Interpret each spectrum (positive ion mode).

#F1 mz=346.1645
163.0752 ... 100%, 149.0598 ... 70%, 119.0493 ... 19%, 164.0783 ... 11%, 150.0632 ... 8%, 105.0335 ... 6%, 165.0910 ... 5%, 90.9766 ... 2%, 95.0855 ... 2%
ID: Tentatively 2-(2-benzoyloxyethoxy)ethyl 4-methylbenzoate, Cc1ccc(C(=O)OCCOCCOC(=O)c2ccccc2)cc1 or a related isomer (C19H20O5, [M+NH4]+). Likely class: Benzene and substituted derivatives. Estimated probability 0.51. Elutes at 5.3 min.
Possible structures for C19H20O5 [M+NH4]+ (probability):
  2-(2-benzoyloxyethoxy)ethyl 4-methylbenzoate, Cc1ccc(C(=O)OCCOCCOC(=O)c2ccccc2)cc1: 0.39
  Cc1cccc(C(=O)OCCOCCOC(=O)c2ccccc2)c1 (in silico): 0.04
  other: 0.57
Assigned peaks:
  105.0335: C7H5O+
  119.0493: C8H7O+
  149.0598: C9H9O2+
  163.0752: C10H11O2+
  165.0910: C10H13O2+

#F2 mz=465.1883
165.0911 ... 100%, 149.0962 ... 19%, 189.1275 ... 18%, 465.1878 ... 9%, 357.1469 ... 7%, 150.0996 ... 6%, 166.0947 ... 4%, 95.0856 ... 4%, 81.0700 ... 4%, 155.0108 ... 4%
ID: Likely formula C25H30O7 ([M+Na]+, ion C25H30NaO7+). Another ion of the same compound would help confirm this. Estimated probability 0.79. Elutes at 5.3 min.
Assigned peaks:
  95.0856: C7H11+
  149.0962: C10H13O+
  165.0911: C10H13O2+
  189.1275: C13H17O+
  357.1469: C22H22NaO3+
  465.1878: precursor

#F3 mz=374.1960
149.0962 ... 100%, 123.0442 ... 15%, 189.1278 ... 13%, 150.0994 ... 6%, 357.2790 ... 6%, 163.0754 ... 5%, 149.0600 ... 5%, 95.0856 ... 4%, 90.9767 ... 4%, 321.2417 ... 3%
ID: Likely formula C21H24O5 ([M+NH4]+, ion C21H28NO5+). Estimated probability 0.88. Elutes at 5.3 min.
Assigned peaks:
  95.0856: C7H11+
  123.0442: C7H7O2+
  149.0600: C9H9O2+
  149.0962: C10H13O+
  163.0754: C10H11O2+
  189.1278: C13H17O+

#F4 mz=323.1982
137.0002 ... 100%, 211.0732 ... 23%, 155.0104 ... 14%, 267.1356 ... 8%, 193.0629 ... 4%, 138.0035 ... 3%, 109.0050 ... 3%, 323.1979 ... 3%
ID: [M+H]+ of C15H31O5P, probably butyl 3-dibutoxyphosphorylpropanoate, CCCCOC(=O)CCP(=O)(OCCCC)OCCCC. Estimated probability 0.73. Elutes at 5.3 min.
Possible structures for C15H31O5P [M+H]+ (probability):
  butyl 3-dibutoxyphosphorylpropanoate, CCCCOC(=O)CCP(=O)(OCCCC)OCCCC: 0.73
  other: 0.27
Assigned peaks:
  137.0002: C3H6O4P+
  155.0104: C3H8O5P+
  211.0732: C7H16O5P+
  267.1356: C11H24O5P+ loss of C4H8
  323.1979: precursor

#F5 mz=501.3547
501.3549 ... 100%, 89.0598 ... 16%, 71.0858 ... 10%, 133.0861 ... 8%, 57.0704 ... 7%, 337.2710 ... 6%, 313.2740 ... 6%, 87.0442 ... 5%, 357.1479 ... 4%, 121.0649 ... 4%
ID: Likely formula C29H50O5 ([M+Na]+, ion C29H50NaO5+). Likely class: Prenol lipids. Another ion of the same compound would help confirm this. Estimated probability 0.83. Elutes at 5.4 min.
Assigned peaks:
  57.0704: C4H9+
  71.0858: C5H11+
  87.0442: C4H7O2+
  121.0649: C8H9O+
  313.2740: C19H37O3+
  337.2710: C19H38NaO3+
  501.3549: precursor

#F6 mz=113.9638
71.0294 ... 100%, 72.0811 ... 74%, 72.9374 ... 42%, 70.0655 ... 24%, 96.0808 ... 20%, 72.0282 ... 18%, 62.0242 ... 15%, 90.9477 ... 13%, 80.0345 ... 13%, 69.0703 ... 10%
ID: Formula: undetermined. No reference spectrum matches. Elutes at 5.4 min.

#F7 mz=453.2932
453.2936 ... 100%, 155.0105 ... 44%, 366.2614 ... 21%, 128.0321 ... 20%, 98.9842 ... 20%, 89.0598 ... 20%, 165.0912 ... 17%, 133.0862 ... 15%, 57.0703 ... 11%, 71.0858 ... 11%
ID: Likely formula C22H42N2O6 ([M+Na]+, ion C22H42N2NaO6+). Likely class: Carboxylic acids and derivatives. Another ion of the same compound would help confirm this. Estimated probability 0.89. Elutes at 5.4 min.
Assigned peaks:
  57.0703: C4H9+
  71.0858: C5H11+
  128.0321: C3H7NNaO3+
  165.0912: C10H13O2+
  366.2614: C19H37NNaO4+ loss of C3H5NO2
  453.2936: precursor

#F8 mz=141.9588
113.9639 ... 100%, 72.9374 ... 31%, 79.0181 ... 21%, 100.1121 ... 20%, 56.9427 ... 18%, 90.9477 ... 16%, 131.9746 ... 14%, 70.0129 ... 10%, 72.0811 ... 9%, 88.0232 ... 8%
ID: Reads as inorganic or metal-containing ion. Estimated probability 0.80. Elutes at 5.4 min.

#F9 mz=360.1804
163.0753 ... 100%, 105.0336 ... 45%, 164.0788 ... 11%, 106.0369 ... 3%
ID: Tentatively Di(propylene glycol) dibenzoate, CC(COCC(C)OC(=O)c1ccccc1)OC(=O)c1ccccc1 (C20H22O5, [M+NH4]+). Likely class: Benzene and substituted derivatives. Estimated probability 0.63. Elutes at 5.5 min.
Possible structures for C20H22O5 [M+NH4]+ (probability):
  Di(propylene glycol) dibenzoate, CC(COCC(C)OC(=O)c1ccccc1)OC(=O)c1ccccc1: 0.63
  2-(2-benzoyloxypropoxy)propyl benzoate, CC(COC(=O)c1ccccc1)OCC(C)OC(=O)c1ccccc1: 0.14
  2-(1-benzoyloxypropan-2-yloxy)propyl benzoate, CC(COC(=O)c1ccccc1)OC(C)COC(=O)c1ccccc1: 0.06
  3-(3-benzoyloxypropoxy)propyl benzoate, O=C(OCCCOCCCOC(=O)c1ccccc1)c1ccccc1: 0.04
  other: 0.13
Assigned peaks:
  105.0336: C7H5O+
  163.0753: C10H11O2+

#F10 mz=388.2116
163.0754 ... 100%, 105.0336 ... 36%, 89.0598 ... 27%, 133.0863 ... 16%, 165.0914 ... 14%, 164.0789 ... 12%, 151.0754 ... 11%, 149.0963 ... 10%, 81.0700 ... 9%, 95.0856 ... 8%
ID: Best ion formula, uncertain: C22H30NO5+. Estimated probability 0.71. Elutes at 5.5 min.
Assigned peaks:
  81.0700: C6H9+
  95.0856: C7H11+
  105.0336: C7H5O+
  149.0963: C10H13O+
  151.0754: C9H11O2+
  163.0754: C10H11O2+
  165.0914: C10H13O2+

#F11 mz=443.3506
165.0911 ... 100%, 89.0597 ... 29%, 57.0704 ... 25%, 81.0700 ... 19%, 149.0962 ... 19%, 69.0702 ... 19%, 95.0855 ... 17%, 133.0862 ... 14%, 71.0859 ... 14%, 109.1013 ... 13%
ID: Likely formula C29H46O3 ([M+H]+, ion C29H47O3+). Likely class: Prenol lipids. Estimated probability 0.76. Elutes at 5.5 min.
Possible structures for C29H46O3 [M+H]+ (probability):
  CC(C)=CCCC(C)=CCCC(C)=CCCC(C)(O)CCc1c(C)c(O)c(C)c(C)c1O: 0.10
  CCC(C)=CCCC(C)=CCCC(C)=CCC(C)(O)CCc1c(C)c(O)c(C)c(C)c1O: 0.03
  other: 0.87
Assigned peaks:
  57.0704: C4H9+
  69.0702: C5H9+
  71.0859: C5H11+
  81.0700: C6H9+
  95.0855: C7H11+
  109.1013: C8H13+
  149.0962: C10H13O+
  165.0911: C10H13O2+

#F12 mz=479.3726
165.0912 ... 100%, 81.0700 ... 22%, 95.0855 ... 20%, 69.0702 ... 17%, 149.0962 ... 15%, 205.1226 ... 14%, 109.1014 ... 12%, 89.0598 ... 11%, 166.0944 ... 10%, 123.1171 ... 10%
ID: Tentatively CCC(O)C(O)CCC(C)(O)CCCC(C)CCCC1(C)CCc2c(C)c(O)c(C)c(C)c2O1 or a related isomer (C29H50O5, [M+H]+). Likely class: Prenol lipids. Estimated probability 0.51. Elutes at 5.5 min.
Possible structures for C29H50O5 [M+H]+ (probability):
  Cc1c(C)c2c(c(C)c1O)CCC(C)(CCCC(C)CCCC(C)(O)CCC(O)C(C)(C)O)O2: 0.25
  CCC(O)C(O)CCC(C)(O)CCCC(C)CCCC1(C)CCc2c(C)c(O)c(C)c(C)c2O1: 0.07
  Cc1c(C)c2c(c(C)c1O)CCC(C)(CCCC(CO)CCCC(CO)CCCC(C)CO)O2: 0.05
  other: 0.63
Assigned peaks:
  69.0702: C5H9+
  81.0700: C6H9+
  95.0855: C7H11+
  109.1014: C8H13+
  123.1171: C9H15+
  149.0962: C10H13O+
  165.0912: C10H13O2+
  205.1226: C13H17O2+

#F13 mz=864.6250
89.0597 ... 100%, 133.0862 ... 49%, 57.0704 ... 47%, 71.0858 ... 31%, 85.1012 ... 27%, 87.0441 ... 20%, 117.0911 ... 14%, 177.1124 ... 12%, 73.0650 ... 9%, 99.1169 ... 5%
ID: Likely formula C42H86O16 ([M+NH4]+, ion C42H90NO16+). Estimated probability 0.89. Elutes at 5.5 min.
Possible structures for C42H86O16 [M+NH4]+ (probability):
  CCCCCCCCCCCCOCCOCCOCCOCCOCCOCCOCCOCCOCCOCCOCCOCCOCCOCCOCCO: 0.30
  other: 0.70
Assigned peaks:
  57.0704: C4H9+
  71.0858: C5H11+
  73.0650: C4H9O+
  85.1012: C6H13+
  87.0441: C4H7O2+
  89.0597: C4H9O2+
  99.1169: C7H15+
  117.0911: C6H13O2+
  133.0862: C6H13O3+
  177.1124: C8H17O4+

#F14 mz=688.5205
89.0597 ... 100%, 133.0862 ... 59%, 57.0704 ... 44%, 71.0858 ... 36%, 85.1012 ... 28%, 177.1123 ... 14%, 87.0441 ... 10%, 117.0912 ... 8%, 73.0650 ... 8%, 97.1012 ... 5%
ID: Tentatively CCCCCCCCCCCCOCCOCCOCCOCCOCCOCCOCCOCCOCCOCCOCCO or a related isomer (C34H70O12, [M+NH4]+). Likely class: Organooxygen compounds. Estimated probability 0.57. Elutes at 5.6 min.
Possible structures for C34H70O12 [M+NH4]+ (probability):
  CCCCCCCCCCCCOCCOCCOCCOCCOCCOCCOCCOCCOCCOCCOCCO: 0.57
  other: 0.43
Assigned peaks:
  57.0704: C4H9+
  71.0858: C5H11+
  73.0650: C4H9O+
  85.1012: C6H13+
  87.0441: C4H7O2+
  89.0597: C4H9O2+
  97.1012: C7H13+
  117.0912: C6H13O2+
  133.0862: C6H13O3+
  177.1123: C8H17O4+

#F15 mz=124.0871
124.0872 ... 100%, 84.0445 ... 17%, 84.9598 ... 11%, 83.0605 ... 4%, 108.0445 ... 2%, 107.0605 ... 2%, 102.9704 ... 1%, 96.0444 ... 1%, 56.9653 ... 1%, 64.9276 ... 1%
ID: Best ion formula, uncertain: C6H10N3+. Elutes at 5.6 min.

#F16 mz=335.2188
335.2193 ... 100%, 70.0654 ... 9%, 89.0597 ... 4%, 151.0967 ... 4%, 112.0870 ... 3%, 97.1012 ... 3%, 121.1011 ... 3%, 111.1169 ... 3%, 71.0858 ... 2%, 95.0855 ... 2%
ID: Low-mass fragments fit 151.0967 C6H15O4+, 121.1011 C9H13+, 112.0870 C5H10N3+, 111.1169 C8H15+, 97.1012 C7H13+, 95.0855 C7H11+, 89.0597 C4H9O2+, 71.0858 C5H11+, 70.0654 C4H8N+. Possible markers: 89.0597 (polyethylene glycol unit), 70.0654 (proline immonium). Formula: undetermined. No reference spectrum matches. Elutes at 5.6 min.

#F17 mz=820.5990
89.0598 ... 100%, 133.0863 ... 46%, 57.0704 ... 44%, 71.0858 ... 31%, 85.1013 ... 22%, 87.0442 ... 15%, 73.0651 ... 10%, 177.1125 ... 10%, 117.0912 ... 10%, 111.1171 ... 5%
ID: Likely formula C40H82O15 ([M+NH4]+, ion C40H86NO15+). Estimated probability 0.88. Elutes at 5.6 min.
Possible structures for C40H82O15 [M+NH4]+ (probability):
  CCCCCCCCCCCCOCCOCCOCCOCCOCCOCCOCCOCCOCCOCCOCCOCCOCCOCCO: 0.42
  other: 0.58
Assigned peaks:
  57.0704: C4H9+
  71.0858: C5H11+
  73.0651: C4H9O+
  85.1013: C6H13+
  87.0442: C4H7O2+
  89.0598: C4H9O2+
  111.1171: C8H15+
  117.0912: C6H13O2+
  133.0863: C6H13O3+
  177.1125: C8H17O4+

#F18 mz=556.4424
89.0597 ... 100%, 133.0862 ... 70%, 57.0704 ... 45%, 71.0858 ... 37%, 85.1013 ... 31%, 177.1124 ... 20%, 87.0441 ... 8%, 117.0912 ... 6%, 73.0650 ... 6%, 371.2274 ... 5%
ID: Likely Octaethylene glycol monododecyl ether, CCCCCCCCCCCCOCCOCCOCCOCCOCCOCCOCCOCCO or a close isomer (C28H58O9, [M+NH4]+). Likely class: Organooxygen compounds. Estimated probability 0.74. Elutes at 5.6 min.
Possible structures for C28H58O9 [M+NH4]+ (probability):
  Octaethylene glycol monododecyl ether, CCCCCCCCCCCCOCCOCCOCCOCCOCCOCCOCCOCCO: 0.74
  other: 0.26
Assigned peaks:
  57.0704: C4H9+
  71.0858: C5H11+
  73.0650: C4H9O+
  85.1013: C6H13+
  87.0441: C4H7O2+
  89.0597: C4H9O2+
  117.0912: C6H13O2+
  133.0862: C6H13O3+
  177.1124: C8H17O4+
  371.2274: C16H35O9+

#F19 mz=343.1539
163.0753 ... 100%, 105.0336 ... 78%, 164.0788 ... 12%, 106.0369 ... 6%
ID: Tentatively Di(propylene glycol) dibenzoate, CC(COCC(C)OC(=O)c1ccccc1)OC(=O)c1ccccc1 (C20H22O5, [M+H]+). Likely class: Benzene and substituted derivatives. Estimated probability 0.61. Elutes at 5.7 min.
Possible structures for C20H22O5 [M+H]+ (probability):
  Di(propylene glycol) dibenzoate, CC(COCC(C)OC(=O)c1ccccc1)OC(=O)c1ccccc1: 0.61
  2-(2-benzoyloxypropoxy)propyl benzoate, CC(COC(=O)c1ccccc1)OCC(C)OC(=O)c1ccccc1: 0.11
  3-(3-benzoyloxypropoxy)propyl benzoate, O=C(OCCCOCCCOC(=O)c1ccccc1)c1ccccc1: 0.10
  2-(1-benzoyloxypropan-2-yloxy)propyl benzoate, CC(COC(=O)c1ccccc1)OC(C)COC(=O)c1ccccc1: 0.09
  other: 0.09
Assigned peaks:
  105.0336: C7H5O+
  163.0753: C10H11O2+

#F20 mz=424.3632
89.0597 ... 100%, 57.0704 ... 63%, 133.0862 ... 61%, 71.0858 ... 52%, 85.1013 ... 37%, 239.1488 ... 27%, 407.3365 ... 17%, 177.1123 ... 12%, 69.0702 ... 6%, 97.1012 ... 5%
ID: Tentatively Laureth-5, CCCCCCCCCCCCOCCOCCOCCOCCOCCO or a related isomer (C22H46O6, [M+NH4]+). Likely class: Organooxygen compounds. Estimated probability 0.69. Elutes at 5.7 min.
Possible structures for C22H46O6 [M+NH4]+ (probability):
  Laureth-5, CCCCCCCCCCCCOCCOCCOCCOCCOCCO: 0.69
  CCCCCC(C)CCCCCOCCOCCOCCOCCOCCO: 0.07
  CCCCCCCCC(C)CCOCCOCCOCCOCCOCCO: 0.06
  CCCCCCC(C)CCCCOCCOCCOCCOCCOCCO: 0.03
  other: 0.15
Assigned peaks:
  57.0704: C4H9+
  69.0702: C5H9+
  71.0858: C5H11+
  85.1013: C6H13+
  97.1012: C7H13+
  239.1488: C10H23O6+
  407.3365: C22H47O6+ loss of NH3

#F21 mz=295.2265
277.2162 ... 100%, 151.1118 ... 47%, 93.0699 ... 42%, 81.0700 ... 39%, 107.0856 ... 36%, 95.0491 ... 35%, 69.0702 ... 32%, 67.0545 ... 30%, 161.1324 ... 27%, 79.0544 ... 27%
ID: Likely formula C18H30O3 ([M+H]+, ion C18H31O3+). Likely class: Fatty Acyls. Estimated probability 0.99. Elutes at 5.7 min.
Assigned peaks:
  67.0545: C5H7+
  69.0702: C5H9+
  79.0544: C6H7+
  81.0700: C6H9+
  93.0699: C7H9+
  95.0491: C6H7O+
  107.0856: C8H11+
  151.1118: C10H15O+
  161.1324: C12H17+
  277.2162: C18H29O2+ loss of H2O

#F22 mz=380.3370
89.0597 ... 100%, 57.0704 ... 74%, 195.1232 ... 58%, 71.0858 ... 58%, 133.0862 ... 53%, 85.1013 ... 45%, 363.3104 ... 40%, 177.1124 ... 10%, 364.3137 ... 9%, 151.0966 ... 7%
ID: Likely 3,6,9,12-Tetraoxatetracosan-1-ol, CCCCCCCCCCCCOCCOCCOCCOCCO or a close isomer (C20H42O5, [M+NH4]+). Likely class: Organooxygen compounds. Estimated probability 0.79. Elutes at 5.7 min.
Possible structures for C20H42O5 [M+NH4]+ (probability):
  3,6,9,12-Tetraoxatetracosan-1-ol, CCCCCCCCCCCCOCCOCCOCCOCCO: 0.79
  2-[2-[2-[2-(5-methylundecoxy)ethoxy]ethoxy]ethoxy]ethanol, CCCCCCC(C)CCCCOCCOCCOCCOCCO: 0.05
  other: 0.16
Assigned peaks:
  57.0704: C4H9+
  71.0858: C5H11+
  85.1013: C6H13+
  151.0966: C6H15O4+
  195.1232: C8H19O5+
  363.3104: C20H43O5+ loss of NH3

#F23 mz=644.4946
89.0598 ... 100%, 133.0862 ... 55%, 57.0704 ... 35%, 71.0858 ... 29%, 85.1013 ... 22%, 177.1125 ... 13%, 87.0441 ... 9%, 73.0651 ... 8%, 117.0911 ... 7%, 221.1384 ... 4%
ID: Tentatively CCCCCCCCCCCCOCCOCCOCCOCCOCCOCCOCCOCCOCCOCCO or a related isomer (C32H66O11, [M+NH4]+). Likely class: Organooxygen compounds. Estimated probability 0.54. Elutes at 5.8 min.
Possible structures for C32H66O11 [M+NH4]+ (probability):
  CCCCCCCCCCCCOCCOCCOCCOCCOCCOCCOCCOCCOCCOCCO: 0.54
  other: 0.46
Assigned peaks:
  57.0704: C4H9+
  71.0858: C5H11+
  73.0651: C4H9O+
  85.1013: C6H13+
  87.0441: C4H7O2+
  89.0598: C4H9O2+
  117.0911: C6H13O2+
  133.0862: C6H13O3+
  177.1125: C8H17O4+

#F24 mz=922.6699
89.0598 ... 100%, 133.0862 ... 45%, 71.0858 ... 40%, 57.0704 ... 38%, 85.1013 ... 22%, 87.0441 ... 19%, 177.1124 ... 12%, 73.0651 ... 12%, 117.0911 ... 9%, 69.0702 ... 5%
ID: Tentatively CCCCCCCCCCCCCOCCOCCOCCOCCOCCOCCOCCOCCOCCOCCOCCOCCOCCOCCOCCOCCO or a related isomer (C45H92O17, [M+NH4]+). Estimated probability 0.51. Elutes at 5.8 min.
Possible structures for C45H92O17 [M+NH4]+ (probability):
  CCCCCCCCCCCCCOCCOCCOCCOCCOCCOCCOCCOCCOCCOCCOCCOCCOCCOCCOCCOCCO: 0.33
  CC(C)CCCCCCCCCCOCCOCCOCCOCCOCCOCCOCCOCCOCCOCCOCCOCCOCCOCCOCCOCCO: 0.09
  other: 0.58
Assigned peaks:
  57.0704: C4H9+
  69.0702: C5H9+
  71.0858: C5H11+
  73.0651: C4H9O+
  85.1013: C6H13+
  87.0441: C4H7O2+
  89.0598: C4H9O2+
  117.0911: C6H13O2+
  133.0862: C6H13O3+
  177.1124: C8H17O4+

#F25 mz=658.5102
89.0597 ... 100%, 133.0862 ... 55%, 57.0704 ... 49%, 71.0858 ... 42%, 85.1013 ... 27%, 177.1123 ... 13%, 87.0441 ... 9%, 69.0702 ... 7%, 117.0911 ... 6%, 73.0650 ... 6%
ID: Tentatively C13-Alcohol-10-ethoxylate, CCCCCCCCCCCCCOCCOCCOCCOCCOCCOCCOCCOCCOCCOCCO or a related isomer (C33H68O11, [M+NH4]+). Likely class: Organooxygen compounds. Estimated probability 0.52. Elutes at 5.8 min.
Possible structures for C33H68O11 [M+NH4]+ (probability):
  C13-Alcohol-10-ethoxylate, CCCCCCCCCCCCCOCCOCCOCCOCCOCCOCCOCCOCCOCCOCCO: 0.38
  CC(C)CCCCCCCCCCOCCOCCOCCOCCOCCOCCOCCOCCOCCOCCO: 0.04
  other: 0.58
Assigned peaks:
  57.0704: C4H9+
  69.0702: C5H9+
  71.0858: C5H11+
  73.0650: C4H9O+
  85.1013: C6H13+
  87.0441: C4H7O2+
  89.0597: C4H9O2+
  117.0911: C6H13O2+
  133.0862: C6H13O3+
  177.1123: C8H17O4+

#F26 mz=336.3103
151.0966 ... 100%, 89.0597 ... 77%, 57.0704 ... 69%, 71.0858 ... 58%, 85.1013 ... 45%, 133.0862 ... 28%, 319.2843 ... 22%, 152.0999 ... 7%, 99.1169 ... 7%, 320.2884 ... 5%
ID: Likely Triethylene Glycol Monododecyl Ether, CCCCCCCCCCCCOCCOCCOCCO or a close isomer (C18H38O4, [M+NH4]+). Likely class: Organooxygen compounds. Estimated probability 0.79. Elutes at 5.8 min.
Possible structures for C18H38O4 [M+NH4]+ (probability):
  Triethylene Glycol Monododecyl Ether, CCCCCCCCCCCCOCCOCCOCCO: 0.79
  2-[2-[2-(10-methylundecoxy)ethoxy]ethoxy]ethanol, CC(C)CCCCCCCCCOCCOCCOCCO: 0.03
  other: 0.18
Assigned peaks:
  57.0704: C4H9+
  71.0858: C5H11+
  85.1013: C6H13+
  99.1169: C7H15+
  151.0966: C6H15O4+
  319.2843: C18H39O4+ loss of NH3

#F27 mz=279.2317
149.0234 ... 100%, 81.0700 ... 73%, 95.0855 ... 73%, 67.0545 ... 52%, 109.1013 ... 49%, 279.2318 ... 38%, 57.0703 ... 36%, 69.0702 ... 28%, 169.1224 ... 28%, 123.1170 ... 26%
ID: Composition C18H31O2+; not identified further. Likely class: Fatty Acyls. Estimated probability 1.00. Elutes at 5.9 min.
Assigned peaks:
  57.0703: C4H9+
  67.0545: C5H7+
  69.0702: C5H9+
  81.0700: C6H9+
  95.0855: C7H11+
  109.1013: C8H13+
  123.1170: C9H15+
  169.1224: C10H17O2+
  279.2318: precursor

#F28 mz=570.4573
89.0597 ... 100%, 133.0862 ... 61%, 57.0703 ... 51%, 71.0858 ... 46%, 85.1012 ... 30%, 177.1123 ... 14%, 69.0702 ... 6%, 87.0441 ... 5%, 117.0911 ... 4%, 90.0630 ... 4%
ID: Tentatively CCCCCCCCCCCCCOCCOCCOCCOCCOCCOCCOCCOCCO or a related isomer (C29H60O9, [M+NH4]+). Likely class: Organooxygen compounds. Estimated probability 0.52. Elutes at 5.9 min.
Possible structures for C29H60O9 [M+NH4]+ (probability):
  CCCCCCCCCCCCCOCCOCCOCCOCCOCCOCCOCCOCCO: 0.41
  CC(C)CCCCCCCCCCOCCOCCOCCOCCOCCOCCOCCOCCO: 0.10
  other: 0.49
Assigned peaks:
  57.0703: C4H9+
  69.0702: C5H9+
  71.0858: C5H11+
  85.1012: C6H13+
  87.0441: C4H7O2+
  89.0597: C4H9O2+
  117.0911: C6H13O2+
  133.0862: C6H13O3+
  177.1123: C8H17O4+

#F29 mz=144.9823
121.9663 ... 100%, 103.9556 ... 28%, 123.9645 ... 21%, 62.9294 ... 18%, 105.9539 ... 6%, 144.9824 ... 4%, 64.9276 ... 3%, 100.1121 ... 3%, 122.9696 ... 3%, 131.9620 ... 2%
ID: Reads as inorganic or metal-containing ion. Estimated probability 0.80. Elutes at 5.9 min.

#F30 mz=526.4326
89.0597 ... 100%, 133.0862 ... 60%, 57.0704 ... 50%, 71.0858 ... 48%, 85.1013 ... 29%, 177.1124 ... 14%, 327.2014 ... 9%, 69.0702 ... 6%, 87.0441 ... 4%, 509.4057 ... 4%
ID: Tentatively CCCCCCCCCCCCCOCCOCCOCCOCCOCCOCCOCCO or a related isomer (C27H56O8, [M+NH4]+). Likely class: Organooxygen compounds. Estimated probability 0.69. Elutes at 5.9 min.
Possible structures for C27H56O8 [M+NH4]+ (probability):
  CCCCCCCCCCCCCOCCOCCOCCOCCOCCOCCOCCO: 0.69
  CC(C)CCCCCCCCCCOCCOCCOCCOCCOCCOCCOCCO: 0.04
  other: 0.27
Assigned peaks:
  57.0704: C4H9+
  69.0702: C5H9+
  71.0858: C5H11+
  85.1013: C6H13+
  87.0441: C4H7O2+
  327.2014: C14H31O8+
  509.4057: C27H57O8+ loss of NH3

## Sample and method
Species: Homo sapiens
Instrument: Q Exactive
Study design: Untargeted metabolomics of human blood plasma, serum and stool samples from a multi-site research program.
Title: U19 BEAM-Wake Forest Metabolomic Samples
